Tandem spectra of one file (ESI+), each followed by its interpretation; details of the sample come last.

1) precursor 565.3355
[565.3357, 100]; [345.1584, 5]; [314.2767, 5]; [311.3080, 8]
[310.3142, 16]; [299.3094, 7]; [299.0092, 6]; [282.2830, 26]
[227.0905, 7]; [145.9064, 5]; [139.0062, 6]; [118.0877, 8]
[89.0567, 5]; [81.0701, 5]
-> Low-mass fragments fit 118.0877 C5H12NO2+, 81.0701 C6H9+. Eluted at 9.2 min.

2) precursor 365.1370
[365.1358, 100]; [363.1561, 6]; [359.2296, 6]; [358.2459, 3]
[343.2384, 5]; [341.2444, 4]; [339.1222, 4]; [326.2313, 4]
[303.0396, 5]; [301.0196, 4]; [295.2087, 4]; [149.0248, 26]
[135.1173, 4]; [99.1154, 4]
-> Best ion formula, uncertain: C20H22NaO5+. This scan alone may not settle the call. Eluted at 9.3 min.

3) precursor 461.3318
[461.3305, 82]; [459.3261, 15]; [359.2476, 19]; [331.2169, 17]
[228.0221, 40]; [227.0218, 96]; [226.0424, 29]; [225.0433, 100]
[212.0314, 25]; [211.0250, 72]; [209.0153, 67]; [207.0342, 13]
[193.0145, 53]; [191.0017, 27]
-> Unassigned. Eluted at 9.3 min.

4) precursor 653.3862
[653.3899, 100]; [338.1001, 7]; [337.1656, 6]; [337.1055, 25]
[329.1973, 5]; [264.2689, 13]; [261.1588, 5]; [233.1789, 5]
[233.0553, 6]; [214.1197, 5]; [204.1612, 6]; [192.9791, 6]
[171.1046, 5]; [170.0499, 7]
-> Best ion formula, uncertain: C35H57O11+. This scan alone may not settle the call. Eluted at 9.3 min.

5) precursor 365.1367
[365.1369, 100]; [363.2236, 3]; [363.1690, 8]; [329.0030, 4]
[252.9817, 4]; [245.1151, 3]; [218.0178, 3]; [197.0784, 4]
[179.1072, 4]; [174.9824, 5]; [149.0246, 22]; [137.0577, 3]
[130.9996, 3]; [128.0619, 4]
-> Assigned ions: 197.0784 C8H14NaO4+, 179.1072 C11H15O2+, 149.0246 C8H5O3+. Best ion formula, uncertain: C20H22NaO5+. Eluted at 9.3 min.

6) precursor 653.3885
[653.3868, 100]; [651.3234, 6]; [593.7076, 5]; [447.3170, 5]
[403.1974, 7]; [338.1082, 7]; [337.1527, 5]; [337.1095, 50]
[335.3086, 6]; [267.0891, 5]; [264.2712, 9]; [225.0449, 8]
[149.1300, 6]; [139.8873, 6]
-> Best ion formula, uncertain: C35H57O11+. This scan alone may not settle the call. Eluted at 9.3 min.

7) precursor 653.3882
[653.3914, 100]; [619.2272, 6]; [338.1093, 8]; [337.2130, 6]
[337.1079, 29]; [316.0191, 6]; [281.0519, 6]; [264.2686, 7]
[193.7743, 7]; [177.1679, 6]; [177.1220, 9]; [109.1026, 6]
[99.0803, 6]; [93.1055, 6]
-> Best ion formula, uncertain: C35H57O11+. This scan alone may not settle the call. Eluted at 9.3 min.

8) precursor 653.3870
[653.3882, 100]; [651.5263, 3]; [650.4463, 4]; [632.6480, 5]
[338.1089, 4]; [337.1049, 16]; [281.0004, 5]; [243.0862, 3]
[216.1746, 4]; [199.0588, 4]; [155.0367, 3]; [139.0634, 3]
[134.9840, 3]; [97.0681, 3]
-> Best ion formula, uncertain: C35H57O11+. This scan alone may not settle the call. Eluted at 9.4 min.

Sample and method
Mass spectrometer: maXis
Sample metadata: run type: blank
Study: CMI - UVA Fecal Metabolomics 10.11.2018
Keywords: CMI, GNPS, Fecal, Metabolomics
